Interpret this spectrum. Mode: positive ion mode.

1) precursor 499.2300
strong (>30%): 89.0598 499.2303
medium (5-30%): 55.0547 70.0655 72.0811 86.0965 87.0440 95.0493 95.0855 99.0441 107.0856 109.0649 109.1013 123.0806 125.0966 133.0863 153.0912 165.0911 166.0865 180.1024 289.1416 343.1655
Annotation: Fragments with one fitting formula: 133.0863 C6H13O3+, 125.0966 C8H13O+, 123.0806 C8H11O+, 109.1013 C8H13+, 109.0649 C7H9O+, 107.0856 C8H11+, 99.0441 C5H7O2+, 95.0855 C7H11+, 95.0493 C6H7O+, 89.0598 C4H9O2+, 87.0440 C4H7O2+, 86.0965 C5H12N+, 72.0811 C4H10N+, 70.0655 C4H8N+, 55.0547 C4H7+. Possible markers: 133.0863 (polyethylene glycol unit), 89.0598 (polyethylene glycol unit), 86.0965 (leucine or isoleucine immonium). RT 193 s.

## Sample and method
Organism or sample type: Homo sapiens
Acquired on: Q Exactive
Study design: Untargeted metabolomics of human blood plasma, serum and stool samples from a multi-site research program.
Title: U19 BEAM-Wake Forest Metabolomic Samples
Tags: Serum, Plasma, Fecal
